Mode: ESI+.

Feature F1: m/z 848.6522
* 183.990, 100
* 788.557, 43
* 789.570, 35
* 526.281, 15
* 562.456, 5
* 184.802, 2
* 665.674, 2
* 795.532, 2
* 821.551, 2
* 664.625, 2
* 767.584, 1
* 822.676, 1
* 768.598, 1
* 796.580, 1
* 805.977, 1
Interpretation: Ion formula probably C50H91NO7P+. This scan alone may not settle the call. Some main peaks are unassigned, so the spectrum may be mixed. It comes off at 22.8 min.

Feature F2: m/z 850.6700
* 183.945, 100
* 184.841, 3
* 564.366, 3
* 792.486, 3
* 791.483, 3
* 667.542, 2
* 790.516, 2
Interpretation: Ion formula probably C50H93NO7P+. This scan alone may not settle the call. Some main peaks are unassigned, so the spectrum may be mixed. It comes off at 22.9 min.

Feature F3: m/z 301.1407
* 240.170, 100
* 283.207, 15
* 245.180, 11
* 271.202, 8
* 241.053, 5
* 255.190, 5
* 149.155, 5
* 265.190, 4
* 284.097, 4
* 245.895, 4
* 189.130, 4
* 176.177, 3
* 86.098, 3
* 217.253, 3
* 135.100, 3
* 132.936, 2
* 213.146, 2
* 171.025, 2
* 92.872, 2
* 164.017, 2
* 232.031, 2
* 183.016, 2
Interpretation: Ion formula probably C16H22NaO4+. Another ion of the same compound would help confirm this. Some main peaks are unassigned, so the spectrum may be mixed. It comes off at 22.9 min.

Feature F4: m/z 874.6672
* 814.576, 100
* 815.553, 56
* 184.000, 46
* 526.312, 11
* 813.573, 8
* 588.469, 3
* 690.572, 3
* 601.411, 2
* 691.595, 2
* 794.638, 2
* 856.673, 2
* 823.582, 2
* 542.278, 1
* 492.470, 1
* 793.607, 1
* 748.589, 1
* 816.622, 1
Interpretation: Ion formula probably C52H93NO7P+. This scan alone may not settle the call. Some main peaks are unassigned, so the spectrum may be mixed. It comes off at 23.0 min.

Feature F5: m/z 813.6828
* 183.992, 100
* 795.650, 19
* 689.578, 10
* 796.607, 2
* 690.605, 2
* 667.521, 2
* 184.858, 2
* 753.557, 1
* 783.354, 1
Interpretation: Ion C47H94N2O6P+, likely [M+H]+ of C47H93N2O6P; structure open. This scan alone may not settle the call. Estimated probability 0.73. It comes off at 23.0 min.
Fragment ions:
m/z 183.992 C7H5O4P+•
m/z 795.650 C47H90NO6P+•

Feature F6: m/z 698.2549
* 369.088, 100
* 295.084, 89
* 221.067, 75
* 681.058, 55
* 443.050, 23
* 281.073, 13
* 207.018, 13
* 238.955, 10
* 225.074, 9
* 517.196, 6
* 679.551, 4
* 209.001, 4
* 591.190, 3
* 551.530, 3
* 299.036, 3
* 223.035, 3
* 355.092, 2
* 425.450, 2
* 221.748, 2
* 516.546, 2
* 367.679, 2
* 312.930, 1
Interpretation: Likely siloxane background ion. This scan alone may not settle the call. Estimated probability 0.93. It comes off at 23.1 min.

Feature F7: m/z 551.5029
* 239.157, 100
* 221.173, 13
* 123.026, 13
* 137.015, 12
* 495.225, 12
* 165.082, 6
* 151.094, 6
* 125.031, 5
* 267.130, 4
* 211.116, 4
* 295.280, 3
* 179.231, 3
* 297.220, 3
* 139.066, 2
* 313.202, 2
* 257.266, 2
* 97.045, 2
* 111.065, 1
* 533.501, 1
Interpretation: Ion formula C35H67O4+; adduct and structure open. This scan alone may not settle the call. Some main peaks are unassigned, so the spectrum may be mixed. It comes off at 23.2 min.

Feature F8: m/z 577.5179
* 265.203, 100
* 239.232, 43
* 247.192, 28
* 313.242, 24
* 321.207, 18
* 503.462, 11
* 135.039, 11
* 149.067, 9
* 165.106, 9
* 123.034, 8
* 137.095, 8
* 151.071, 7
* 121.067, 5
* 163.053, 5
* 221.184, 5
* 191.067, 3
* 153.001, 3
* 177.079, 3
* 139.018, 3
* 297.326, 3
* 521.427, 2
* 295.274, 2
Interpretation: Ion formula probably C37H69O4+. This scan alone may not settle the call. Some main peaks are unassigned, so the spectrum may be mixed. It comes off at 23.3 min.

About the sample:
Acquired on: LTQ Velos ETD
Study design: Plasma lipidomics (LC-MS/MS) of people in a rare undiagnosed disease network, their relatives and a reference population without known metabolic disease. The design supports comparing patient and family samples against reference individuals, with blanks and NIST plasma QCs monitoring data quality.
Method: LC-MS/MS lipidomics positive mode
Run type: pooled QC
Dataset: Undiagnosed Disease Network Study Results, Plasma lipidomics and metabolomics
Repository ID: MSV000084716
